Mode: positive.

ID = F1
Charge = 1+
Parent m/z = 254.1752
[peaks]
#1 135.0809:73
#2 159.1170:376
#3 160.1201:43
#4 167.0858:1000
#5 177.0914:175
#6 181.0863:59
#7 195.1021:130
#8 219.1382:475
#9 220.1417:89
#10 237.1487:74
C14H24NO3+; most likely C14H20O3 as [M+NH4]+. No structure assigned. (p = 0.97). Retention time: 241 s.
Peak formulas, by exact mass: 135.0809 C9H11O+ (C5H13NO2 lost); 159.1170 C12H15+ (C2H9NO3 lost); 177.0914 C11H13O2+ (C3H11NO lost); 181.0863 C10H13O3+ (C4H11N lost); 195.1021 C11H15O3+ (C3H9N lost); 219.1382 C14H19O2+ (H2O + NH3 lost); 237.1487 C14H21O3+ (NH3 lost)

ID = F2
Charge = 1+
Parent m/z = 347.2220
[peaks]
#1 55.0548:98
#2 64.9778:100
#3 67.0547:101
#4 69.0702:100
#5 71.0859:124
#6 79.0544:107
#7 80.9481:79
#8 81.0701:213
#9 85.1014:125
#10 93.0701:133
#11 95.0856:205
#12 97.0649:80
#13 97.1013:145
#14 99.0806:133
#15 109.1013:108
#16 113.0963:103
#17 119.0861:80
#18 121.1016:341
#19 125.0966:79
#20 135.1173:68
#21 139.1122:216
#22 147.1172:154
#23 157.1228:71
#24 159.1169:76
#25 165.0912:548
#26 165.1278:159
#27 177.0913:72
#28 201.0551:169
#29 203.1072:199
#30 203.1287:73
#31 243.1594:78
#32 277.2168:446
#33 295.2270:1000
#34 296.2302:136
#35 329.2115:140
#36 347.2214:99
Ion formula C21H31O4+; adduct and structure open. (p = 0.98). Retention time: 242 s.
Peak formulas, by exact mass: 55.0548 C4H7+; 67.0547 C5H7+; 69.0702 C5H9+; 71.0859 C5H11+; 79.0544 C6H7+; 81.0701 C6H9+; 85.1014 C6H13+; 93.0701 C7H9+; 95.0856 C7H11+; 97.0649 C6H9O+; 97.1013 C7H13+; 99.0806 C6H11O+; 109.1013 C8H13+; 113.0963 C7H13O+; 119.0861 C9H11+; 121.1016 C9H13+; 125.0966 C8H13O+; 135.1173 C10H15+; 139.1122 C9H15O+; 147.1172 C11H15+; 157.1228 C9H17O2+ (C12H14O2 lost); 159.1169 C12H15+ (C9H16O4 lost); 165.0912 C10H13O2+ (C11H18O2 lost); 165.1278 C11H17O+ (C10H14O3 lost); 177.0913 C11H13O2+ (C10H18O2 lost); 203.1072 C13H15O2+ (C8H16O2 lost); 203.1287 C10H19O4+ (C11H12 lost); 243.1594 C13H23O4+ (C8H8 lost); 277.2168 C18H29O2+ (C3H2O2 lost); 329.2115 C21H29O3+ (H2O lost); 347.2214 C21H31O4+ (precursor)

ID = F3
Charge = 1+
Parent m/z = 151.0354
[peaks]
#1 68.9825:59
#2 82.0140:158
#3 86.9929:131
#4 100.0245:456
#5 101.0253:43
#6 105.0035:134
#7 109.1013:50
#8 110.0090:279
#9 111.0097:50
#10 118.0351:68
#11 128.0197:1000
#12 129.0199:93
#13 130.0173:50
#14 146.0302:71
Reads as magnesium adduct ion (MgC5H7N2O2+). (p = 0.79). Retention time: 243 s.

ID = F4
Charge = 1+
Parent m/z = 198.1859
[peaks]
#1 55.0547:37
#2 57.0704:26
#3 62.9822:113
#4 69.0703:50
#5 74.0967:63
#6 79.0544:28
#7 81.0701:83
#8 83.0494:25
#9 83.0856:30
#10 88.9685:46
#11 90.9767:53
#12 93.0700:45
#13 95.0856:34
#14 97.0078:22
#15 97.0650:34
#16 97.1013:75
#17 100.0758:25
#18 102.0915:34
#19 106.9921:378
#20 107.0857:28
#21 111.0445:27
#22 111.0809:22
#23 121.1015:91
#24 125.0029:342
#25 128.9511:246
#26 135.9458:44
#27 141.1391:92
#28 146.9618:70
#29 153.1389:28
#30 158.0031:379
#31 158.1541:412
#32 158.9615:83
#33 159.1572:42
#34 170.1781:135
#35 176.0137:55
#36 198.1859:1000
Ion formula probably C12H24NO+. The call may need more than this one scan. Some main peaks are unassigned, so the spectrum may be mixed. Retention time: 243 s.

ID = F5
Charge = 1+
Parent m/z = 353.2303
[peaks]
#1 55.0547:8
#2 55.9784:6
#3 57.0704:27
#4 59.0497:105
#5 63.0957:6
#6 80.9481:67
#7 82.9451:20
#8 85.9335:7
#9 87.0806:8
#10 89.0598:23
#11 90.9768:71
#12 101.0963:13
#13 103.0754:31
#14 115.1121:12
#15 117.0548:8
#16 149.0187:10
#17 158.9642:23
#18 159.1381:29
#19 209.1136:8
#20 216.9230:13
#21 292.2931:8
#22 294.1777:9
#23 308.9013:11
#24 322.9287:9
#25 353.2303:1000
C18H34NaO5+; most likely C18H34O5 as [M+Na]+. No structure assigned. This scan alone may not settle the call. (p = 0.73). Retention time: 244 s.
Peak formulas, by exact mass: 55.0547 C4H7+; 57.0704 C4H9+; 59.0497 C3H7O+; 87.0806 C5H11O+; 101.0963 C6H13O+; 103.0754 C5H11O2+; 115.1121 C7H15O+; 117.0548 C5H9O3+; 159.1381 C9H19O2+ (C9H15NaO3 lost); 353.2303 C18H34NaO5+ (precursor)

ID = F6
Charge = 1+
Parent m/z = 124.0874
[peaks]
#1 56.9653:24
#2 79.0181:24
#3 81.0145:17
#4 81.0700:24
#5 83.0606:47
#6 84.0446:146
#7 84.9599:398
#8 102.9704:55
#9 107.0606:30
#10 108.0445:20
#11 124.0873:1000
Ion formula probably C6H10N3+. Possibly formed in the source. Retention time: 244 s.

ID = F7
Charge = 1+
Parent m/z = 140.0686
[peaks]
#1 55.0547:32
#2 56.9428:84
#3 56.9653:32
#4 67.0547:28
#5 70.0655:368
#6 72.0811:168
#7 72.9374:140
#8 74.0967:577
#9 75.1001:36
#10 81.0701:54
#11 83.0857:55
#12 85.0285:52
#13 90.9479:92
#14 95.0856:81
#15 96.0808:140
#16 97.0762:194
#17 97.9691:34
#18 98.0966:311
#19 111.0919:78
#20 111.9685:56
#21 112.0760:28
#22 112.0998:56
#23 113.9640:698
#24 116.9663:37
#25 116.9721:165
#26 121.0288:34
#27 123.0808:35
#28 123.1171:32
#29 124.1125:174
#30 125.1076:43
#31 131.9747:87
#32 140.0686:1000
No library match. No confident formula. Fragments with one fitting formula: 72.0811 C4H10N+, 70.0655 C4H8N+. Often a marker: 70.0655 (proline immonium); isomers are possible. Retention time: 244 s.

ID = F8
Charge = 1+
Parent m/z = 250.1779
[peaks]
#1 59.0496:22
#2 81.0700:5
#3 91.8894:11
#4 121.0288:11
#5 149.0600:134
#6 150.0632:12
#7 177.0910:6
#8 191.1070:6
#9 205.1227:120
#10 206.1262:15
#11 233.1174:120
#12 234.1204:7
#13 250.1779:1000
Ion formula C13H25NNaO2+; adduct and structure open. Another ion of the same compound would help confirm this. Retention time: 245 s.

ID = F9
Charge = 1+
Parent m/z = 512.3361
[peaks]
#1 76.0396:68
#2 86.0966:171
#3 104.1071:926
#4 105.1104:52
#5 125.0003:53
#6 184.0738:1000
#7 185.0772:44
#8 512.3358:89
A weak lead: LPC 16:0;O, C24H50NO8P, [M+H]+. (p = 0.99). Retention time: 245 s.
Peak formulas, by exact mass: 76.0396 C2H6NO2+; 86.0966 C5H12N+; 104.1071 C5H14NO+; 125.0003 C2H6O4P+; 184.0738 C5H15NO4P+; 512.3358 C24H51NO8P+ (precursor)

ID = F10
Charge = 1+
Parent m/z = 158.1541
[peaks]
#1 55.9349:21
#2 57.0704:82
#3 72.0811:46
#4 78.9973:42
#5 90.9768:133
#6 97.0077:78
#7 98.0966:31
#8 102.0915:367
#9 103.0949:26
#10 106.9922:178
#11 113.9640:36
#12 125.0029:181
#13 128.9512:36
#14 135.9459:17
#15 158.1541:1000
Ion formula C9H20NO+; adduct and structure open. Retention time: 246 s.

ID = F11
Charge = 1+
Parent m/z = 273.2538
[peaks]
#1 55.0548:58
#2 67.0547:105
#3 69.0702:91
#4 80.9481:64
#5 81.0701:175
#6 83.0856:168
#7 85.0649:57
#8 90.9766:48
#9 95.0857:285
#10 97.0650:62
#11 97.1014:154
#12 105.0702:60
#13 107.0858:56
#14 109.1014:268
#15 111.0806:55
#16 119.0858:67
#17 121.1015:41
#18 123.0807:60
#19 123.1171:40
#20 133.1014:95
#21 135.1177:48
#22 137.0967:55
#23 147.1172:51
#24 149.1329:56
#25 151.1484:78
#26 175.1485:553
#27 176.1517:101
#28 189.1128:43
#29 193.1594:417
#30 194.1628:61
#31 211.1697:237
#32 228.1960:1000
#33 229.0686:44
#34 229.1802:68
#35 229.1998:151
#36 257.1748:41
Ion formula probably C15H33N2O2+. The call may need more than this one scan. (p = 0.79). Retention time: 247 s.
Peak formulas, by exact mass: 55.0548 C4H7+; 67.0547 C5H7+; 69.0702 C5H9+; 81.0701 C6H9+ (C9H24N2O2 lost); 83.0856 C6H11+ (C9H22N2O2 lost); 85.0649 C5H9O+ (C10H24N2O lost); 95.0857 C7H11+ (C8H22N2O2 lost); 97.0650 C6H9O+ (C9H24N2O lost); 97.1014 C7H13+ (C8H20N2O2 lost); 105.0702 C8H9+ (C7H24N2O2 lost); 107.0858 C8H11+ (C7H22N2O2 lost); 109.1014 C8H13+ (C7H20N2O2 lost); 111.0806 C7H11O+ (C8H22N2O lost); 119.0858 C9H11+ (C6H22N2O2 lost); 121.1015 C9H13+ (C6H20N2O2 lost); 123.0807 C8H11O+ (C7H22N2O lost); 123.1171 C9H15+ (C6H18N2O2 lost); 133.1014 C10H13+ (C5H20N2O2 lost); 135.1177 C10H15+ (C5H18N2O2 lost); 137.0967 C9H13O+ (C6H20N2O lost); 147.1172 C11H15+ (C4H18N2O2 lost); 149.1329 C11H17+ (C4H16N2O2 lost); 228.1960 C13H26NO2+ (C2H7N lost)

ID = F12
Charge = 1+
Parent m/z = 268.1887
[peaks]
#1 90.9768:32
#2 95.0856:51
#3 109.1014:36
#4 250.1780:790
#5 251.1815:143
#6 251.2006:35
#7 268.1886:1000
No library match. Tentative formulas, best first: C13H27NNaO3+ 0.17. Losses from the precursor: H2O to 250.1780. Retention time: 247 s.

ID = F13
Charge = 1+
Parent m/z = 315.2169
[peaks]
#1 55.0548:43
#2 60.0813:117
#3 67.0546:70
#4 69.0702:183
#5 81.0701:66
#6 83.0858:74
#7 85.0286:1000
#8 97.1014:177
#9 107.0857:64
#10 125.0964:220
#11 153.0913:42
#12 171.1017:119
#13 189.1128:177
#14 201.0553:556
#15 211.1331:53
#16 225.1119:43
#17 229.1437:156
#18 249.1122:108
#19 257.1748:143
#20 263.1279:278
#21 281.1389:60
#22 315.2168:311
Ion formula probably C17H31O5+. (p = 0.54). Retention time: 248 s.
Peak formulas, by exact mass: 55.0548 C4H7+; 67.0546 C5H7+; 69.0702 C5H9+; 81.0701 C6H9+; 83.0858 C6H11+; 85.0286 C4H5O2+; 97.1014 C7H13+; 107.0857 C8H11+; 125.0964 C8H13O+ (C9H18O4 lost); 153.0913 C9H13O2+ (C8H18O3 lost); 171.1017 C9H15O3+ (C8H16O2 lost); 189.1128 C9H17O4+ (C8H14O lost); 211.1331 C12H19O3+ (C5H12O2 lost); 229.1437 C12H21O4+ (C5H10O lost); 257.1748 C14H25O4+ (C3H6O lost); 315.2168 C17H31O5+ (precursor)

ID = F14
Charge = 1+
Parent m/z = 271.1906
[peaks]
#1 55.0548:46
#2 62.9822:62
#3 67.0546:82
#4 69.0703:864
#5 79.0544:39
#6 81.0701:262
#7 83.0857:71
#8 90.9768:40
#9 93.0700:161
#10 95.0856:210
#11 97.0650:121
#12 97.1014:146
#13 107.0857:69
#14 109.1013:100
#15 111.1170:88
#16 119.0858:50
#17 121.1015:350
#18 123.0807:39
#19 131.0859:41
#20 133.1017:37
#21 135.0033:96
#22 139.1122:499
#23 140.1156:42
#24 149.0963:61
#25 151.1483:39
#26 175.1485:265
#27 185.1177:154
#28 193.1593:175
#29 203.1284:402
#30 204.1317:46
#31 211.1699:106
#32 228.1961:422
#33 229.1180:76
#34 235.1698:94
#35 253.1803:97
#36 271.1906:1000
C15H27O4+; most likely C15H26O4 as [M+H]+. No structure assigned. (p = 0.83). Retention time: 249 s.
Peak formulas, by exact mass: 55.0548 C4H7+; 67.0546 C5H7+; 69.0703 C5H9+; 79.0544 C6H7+ (C9H20O4 lost); 81.0701 C6H9+ (C9H18O4 lost); 83.0857 C6H11+ (C9H16O4 lost); 93.0700 C7H9+ (C8H18O4 lost); 95.0856 C7H11+ (C8H16O4 lost); 97.0650 C6H9O+ (C9H18O3 lost); 97.1014 C7H13+ (C8H14O4 lost); 107.0857 C8H11+ (C7H16O4 lost); 109.1013 C8H13+ (C7H14O4 lost); 111.1170 C8H15+ (C7H12O4 lost); 119.0858 C9H11+ (C6H16O4 lost); 121.1015 C9H13+ (C6H14O4 lost); 123.0807 C8H11O+ (C7H16O3 lost); 131.0859 C10H11+ (C5H16O4 lost); 133.1017 C10H13+ (C5H14O4 lost); 139.1122 C9H15O+ (C6H12O3 lost); 149.0963 C10H13O+ (C5H14O3 lost); 151.1483 C11H19+ (C4H8O4 lost); 175.1485 C13H19+ (C2H8O4 lost); 185.1177 C10H17O3+ (C5H10O lost); 193.1593 C13H21O+ (C2H6O3 lost); 203.1284 C10H19O4+ (C5H8 lost); 211.1699 C13H23O2+ (C2H4O2 lost); 235.1698 C15H23O2+ (2 H2O lost); 253.1803 C15H25O3+ (H2O lost); 271.1906 C15H27O4+ (precursor)
Chance of each structure for C15H26O4 [M+H]+: 3,3-dimethyl-1,5-dioxacyclopentadecane-6,15-dione, CC1(C)COC(=O)CCCCCCCCC(=O)OC1: 0.33; 1,7-dioxacycloheptadecane-8,17-dione, O=C1CCCCCCCCC(=O)OCCCCCO1: 0.07; 2-propyl-1,4-dioxacyclotetradecane-5,14-dione, CCCC1COC(=O)CCCCCCCCC(=O)O1: 0.06; something else: 0.54

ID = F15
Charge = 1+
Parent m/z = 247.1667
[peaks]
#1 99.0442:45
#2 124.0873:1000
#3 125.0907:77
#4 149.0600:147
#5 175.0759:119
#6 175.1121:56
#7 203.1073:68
Ion formula C12H19N6+; adduct and structure open. This scan alone may not settle the call. (p = 0.94). Retention time: 249 s.
Peak formulas, by exact mass: 124.0873 C6H10N3+ (C6H9N3 lost)

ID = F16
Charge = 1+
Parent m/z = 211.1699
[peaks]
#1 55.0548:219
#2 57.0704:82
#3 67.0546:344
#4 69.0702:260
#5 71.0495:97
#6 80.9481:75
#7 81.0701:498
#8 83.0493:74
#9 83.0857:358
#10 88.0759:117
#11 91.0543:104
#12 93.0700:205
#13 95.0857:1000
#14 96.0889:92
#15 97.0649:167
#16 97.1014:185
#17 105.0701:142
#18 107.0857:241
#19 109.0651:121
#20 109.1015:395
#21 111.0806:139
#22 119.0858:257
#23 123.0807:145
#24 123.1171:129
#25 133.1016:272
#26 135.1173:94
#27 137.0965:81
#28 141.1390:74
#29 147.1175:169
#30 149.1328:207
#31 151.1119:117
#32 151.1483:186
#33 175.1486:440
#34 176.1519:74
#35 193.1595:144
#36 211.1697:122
Likely the lipid FA 13:1;O (C13H24O3, [M+H-H2O]+). (p = 0.73). Retention time: 250 s.
Peak formulas, by exact mass: 55.0548 C4H7+ (C9H16O2 lost); 57.0704 C4H9+ (C9H14O2 lost); 67.0546 C5H7+ (C8H16O2 lost); 69.0702 C5H9+ (C8H14O2 lost); 71.0495 C4H7O+ (C9H16O lost); 81.0701 C6H9+ (C7H14O2 lost); 83.0493 C5H7O+ (C8H16O lost); 83.0857 C6H11+ (C7H12O2 lost); 91.0543 C7H7+ (C6H16O2 lost); 93.0700 C7H9+ (C6H14O2 lost); 95.0857 C7H11+ (C6H12O2 lost); 97.0649 C6H9O+ (C7H14O lost); 97.1014 C7H13+ (C6H10O2 lost); 105.0701 C8H9+ (C5H14O2 lost); 107.0857 C8H11+ (C5H12O2 lost); 109.0651 C7H9O+ (C6H14O lost); 109.1015 C8H13+ (C5H10O2 lost); 111.0806 C7H11O+ (C6H12O lost); 123.0807 C8H11O+ (C5H12O lost); 123.1171 C9H15+ (C4H8O2 lost); 133.1016 C10H13+ (C3H10O2 lost); 135.1173 C10H15+ (C3H8O2 lost); 137.0965 C9H13O+ (C4H10O lost); 147.1175 C11H15+ (C2H8O2 lost); 149.1328 C11H17+ (C2H6O2 lost); 151.1119 C10H15O+ (C3H8O lost); 151.1483 C11H19+ (C2H4O2 lost); 175.1486 C13H19+ (2 H2O lost); 193.1595 C13H21O+ (H2O lost); 211.1697 C13H23O2+ (precursor)

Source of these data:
Species: Homo sapiens
Instrument: Q Exactive
Study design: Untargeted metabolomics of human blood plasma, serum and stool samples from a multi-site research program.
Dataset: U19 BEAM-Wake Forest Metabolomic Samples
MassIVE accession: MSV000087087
